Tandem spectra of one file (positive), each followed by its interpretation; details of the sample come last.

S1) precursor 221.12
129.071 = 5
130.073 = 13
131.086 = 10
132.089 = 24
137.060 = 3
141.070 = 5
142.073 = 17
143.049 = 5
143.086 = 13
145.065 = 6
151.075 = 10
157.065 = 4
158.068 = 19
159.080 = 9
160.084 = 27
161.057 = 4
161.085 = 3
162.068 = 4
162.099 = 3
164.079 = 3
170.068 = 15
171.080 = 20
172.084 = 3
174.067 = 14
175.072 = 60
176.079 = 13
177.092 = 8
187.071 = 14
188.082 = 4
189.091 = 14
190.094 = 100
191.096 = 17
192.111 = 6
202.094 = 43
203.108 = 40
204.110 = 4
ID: No formula scored well. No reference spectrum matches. Eluted at 129 s.

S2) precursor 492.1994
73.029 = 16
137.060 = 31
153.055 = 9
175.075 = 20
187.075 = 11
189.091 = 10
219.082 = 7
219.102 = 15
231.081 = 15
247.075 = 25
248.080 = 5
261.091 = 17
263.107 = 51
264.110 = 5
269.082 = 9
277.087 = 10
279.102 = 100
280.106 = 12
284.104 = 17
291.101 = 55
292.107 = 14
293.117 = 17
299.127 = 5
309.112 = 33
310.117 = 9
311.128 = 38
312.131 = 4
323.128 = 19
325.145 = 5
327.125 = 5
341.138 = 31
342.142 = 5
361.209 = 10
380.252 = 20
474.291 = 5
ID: Reads as metal adduct ion. Eluted at 129 s.

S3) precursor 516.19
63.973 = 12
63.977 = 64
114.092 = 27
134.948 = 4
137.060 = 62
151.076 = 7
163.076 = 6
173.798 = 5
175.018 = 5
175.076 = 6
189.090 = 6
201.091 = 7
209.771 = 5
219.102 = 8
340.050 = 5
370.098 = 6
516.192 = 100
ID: Low-mass fragments fit 151.076 C9H11O2+, 114.092 C6H12NO+. No formula scored well. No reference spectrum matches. Eluted at 129 s.

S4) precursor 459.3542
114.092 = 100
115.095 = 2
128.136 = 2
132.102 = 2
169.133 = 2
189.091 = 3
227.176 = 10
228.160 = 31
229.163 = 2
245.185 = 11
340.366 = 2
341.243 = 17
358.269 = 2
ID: Low-mass fragments fit 114.092 C6H12NO+. No formula scored well. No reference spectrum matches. Eluted at 127 s.

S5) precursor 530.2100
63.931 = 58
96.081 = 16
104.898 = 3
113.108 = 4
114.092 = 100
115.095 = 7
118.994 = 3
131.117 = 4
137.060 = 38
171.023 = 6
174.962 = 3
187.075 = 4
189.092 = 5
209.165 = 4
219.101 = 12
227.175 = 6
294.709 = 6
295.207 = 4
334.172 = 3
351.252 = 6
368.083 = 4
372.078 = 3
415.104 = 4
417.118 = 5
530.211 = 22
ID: Low-mass fragments fit 137.060 C8H9O2+, 114.092 C6H12NO+, 96.081 C6H10N+. No formula scored well. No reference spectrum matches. Eluted at 129 s.

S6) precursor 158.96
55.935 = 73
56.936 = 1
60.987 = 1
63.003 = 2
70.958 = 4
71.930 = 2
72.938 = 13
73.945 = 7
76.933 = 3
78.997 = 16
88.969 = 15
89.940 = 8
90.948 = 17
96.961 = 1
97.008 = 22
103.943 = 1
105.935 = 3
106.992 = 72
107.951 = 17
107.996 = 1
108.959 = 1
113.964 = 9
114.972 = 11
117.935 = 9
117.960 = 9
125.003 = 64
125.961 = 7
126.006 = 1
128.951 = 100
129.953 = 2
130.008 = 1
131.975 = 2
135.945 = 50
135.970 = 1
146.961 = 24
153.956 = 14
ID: Reads as inorganic or metal-containing ion. Eluted at 135 s.

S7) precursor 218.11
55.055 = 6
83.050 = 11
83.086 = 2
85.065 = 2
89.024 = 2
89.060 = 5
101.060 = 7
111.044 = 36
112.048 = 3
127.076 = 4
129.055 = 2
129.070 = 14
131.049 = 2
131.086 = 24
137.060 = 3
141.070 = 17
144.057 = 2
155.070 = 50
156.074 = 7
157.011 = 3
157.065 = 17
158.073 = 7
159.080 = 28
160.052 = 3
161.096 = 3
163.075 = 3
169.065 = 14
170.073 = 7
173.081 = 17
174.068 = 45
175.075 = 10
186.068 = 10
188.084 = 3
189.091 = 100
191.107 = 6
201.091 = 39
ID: Tentative composition C10H17O5+. The selected precursor is its M+1 isotope peak. Eluted at 128 s.

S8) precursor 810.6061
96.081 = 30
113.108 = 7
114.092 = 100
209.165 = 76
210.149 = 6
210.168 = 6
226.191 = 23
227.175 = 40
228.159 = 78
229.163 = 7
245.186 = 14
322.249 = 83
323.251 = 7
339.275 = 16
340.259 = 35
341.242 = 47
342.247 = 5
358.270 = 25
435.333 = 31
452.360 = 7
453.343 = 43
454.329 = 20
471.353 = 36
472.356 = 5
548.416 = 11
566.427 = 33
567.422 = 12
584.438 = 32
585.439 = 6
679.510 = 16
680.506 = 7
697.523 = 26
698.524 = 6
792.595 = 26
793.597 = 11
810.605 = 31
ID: Low-mass fragments fit 114.092 C6H12NO+, 113.108 C6H13N2+, 96.081 C6H10N+. No formula scored well. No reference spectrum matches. Eluted at 128 s.

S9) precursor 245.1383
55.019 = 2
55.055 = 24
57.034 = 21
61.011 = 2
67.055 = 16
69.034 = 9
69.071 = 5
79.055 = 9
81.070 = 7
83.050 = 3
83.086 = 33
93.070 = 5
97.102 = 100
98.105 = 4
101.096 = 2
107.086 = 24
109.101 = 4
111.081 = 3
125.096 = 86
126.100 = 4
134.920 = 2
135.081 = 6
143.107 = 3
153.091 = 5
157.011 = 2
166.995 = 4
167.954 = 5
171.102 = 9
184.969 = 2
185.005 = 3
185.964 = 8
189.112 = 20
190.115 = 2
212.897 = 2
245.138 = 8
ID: Low-mass fragments fit 171.102 C9H15O3+, 125.096 C8H13O+, 107.086 C8H11+, 97.102 C7H13+, 83.086 C6H11+, 81.070 C6H9+, 79.055 C6H7+, 69.034 C4H5O+. No formula scored well. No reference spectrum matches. Eluted at 134 s.

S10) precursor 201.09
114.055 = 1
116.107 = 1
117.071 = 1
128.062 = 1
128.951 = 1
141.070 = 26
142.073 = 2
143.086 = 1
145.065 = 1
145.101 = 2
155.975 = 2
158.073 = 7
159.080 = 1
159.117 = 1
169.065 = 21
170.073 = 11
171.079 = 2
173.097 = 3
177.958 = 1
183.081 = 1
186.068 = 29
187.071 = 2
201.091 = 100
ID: Low-mass fragments fit 145.101 C11H13+, 141.070 C11H9+. No formula scored well. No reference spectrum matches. Eluted at 130 s.

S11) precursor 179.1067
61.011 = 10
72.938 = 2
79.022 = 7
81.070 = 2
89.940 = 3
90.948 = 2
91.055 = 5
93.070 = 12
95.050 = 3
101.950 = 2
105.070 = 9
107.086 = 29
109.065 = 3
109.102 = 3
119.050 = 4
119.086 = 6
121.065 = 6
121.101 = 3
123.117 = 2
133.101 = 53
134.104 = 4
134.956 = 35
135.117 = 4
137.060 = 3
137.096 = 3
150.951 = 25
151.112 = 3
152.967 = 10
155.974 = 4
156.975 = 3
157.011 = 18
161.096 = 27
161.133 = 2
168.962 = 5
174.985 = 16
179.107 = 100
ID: Low-mass fragments fit 161.096 C11H13O+, 137.096 C9H13O+, 135.117 C10H15+, 133.101 C10H13+, 121.065 C8H9O+, 119.086 C9H11+, 109.102 C8H13+, 109.065 C7H9O+, 107.086 C8H11+, 105.070 C8H9+, 93.070 C7H9+, 91.055 C7H7+. No formula scored well. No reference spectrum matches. Eluted at 134 s.

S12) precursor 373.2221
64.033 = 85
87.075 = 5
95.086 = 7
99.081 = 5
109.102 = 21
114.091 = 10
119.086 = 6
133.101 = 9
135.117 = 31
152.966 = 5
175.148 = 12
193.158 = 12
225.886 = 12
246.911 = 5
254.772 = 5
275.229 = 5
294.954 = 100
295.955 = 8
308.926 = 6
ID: Low-mass fragments fit 135.117 C10H15+, 133.101 C10H13+, 119.086 C9H11+, 114.091 C6H12NO+, 109.102 C8H13+, 95.086 C7H11+. No formula scored well. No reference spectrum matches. Eluted at 133 s.

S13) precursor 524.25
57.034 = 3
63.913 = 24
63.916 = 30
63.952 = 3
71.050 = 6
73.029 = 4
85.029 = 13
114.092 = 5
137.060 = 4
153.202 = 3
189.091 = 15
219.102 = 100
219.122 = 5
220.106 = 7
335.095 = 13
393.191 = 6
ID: Low-mass fragments fit 85.029 C4H5O2+, 71.050 C4H7O+. No formula scored well. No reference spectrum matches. Eluted at 129 s.

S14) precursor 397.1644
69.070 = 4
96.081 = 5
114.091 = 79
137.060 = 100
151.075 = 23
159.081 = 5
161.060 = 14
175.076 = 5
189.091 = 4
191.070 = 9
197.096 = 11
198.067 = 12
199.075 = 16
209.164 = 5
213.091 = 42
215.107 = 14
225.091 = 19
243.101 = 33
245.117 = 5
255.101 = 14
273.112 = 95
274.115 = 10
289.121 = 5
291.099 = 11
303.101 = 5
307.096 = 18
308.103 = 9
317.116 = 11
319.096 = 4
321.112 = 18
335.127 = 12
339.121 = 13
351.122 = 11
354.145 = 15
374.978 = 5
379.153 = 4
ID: Low-mass fragments fit 114.091 C6H12NO+, 96.081 C6H10N+. No formula scored well. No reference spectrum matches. Eluted at 132 s.

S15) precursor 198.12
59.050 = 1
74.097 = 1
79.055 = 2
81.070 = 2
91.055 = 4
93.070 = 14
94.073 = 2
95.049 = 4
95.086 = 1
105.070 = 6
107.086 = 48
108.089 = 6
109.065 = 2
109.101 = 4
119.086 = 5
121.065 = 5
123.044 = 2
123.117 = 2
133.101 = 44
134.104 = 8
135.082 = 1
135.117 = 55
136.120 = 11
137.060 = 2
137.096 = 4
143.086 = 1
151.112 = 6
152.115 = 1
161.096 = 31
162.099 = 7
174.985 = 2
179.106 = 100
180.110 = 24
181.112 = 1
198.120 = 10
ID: [M+H]+ of C11H16O3, probably Loliolide, CC1(C)CC(O)CC2(C)OC(=O)C=C12. Likely class: Benzofurans. The selected precursor is its M+1 isotope peak. Eluted at 135 s.

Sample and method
Species: Euphorbiaceae
MS platform: Q-Exactive Plus
Preparation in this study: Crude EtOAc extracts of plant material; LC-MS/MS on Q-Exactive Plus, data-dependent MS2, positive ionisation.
This injection: material: plant crude extract; extract: ethyl acetate; setting: New Caledonia; method: Q-Exactive Plus, ddMS2, positive mode
Title: New Caledonian Euphorbiaceae part2
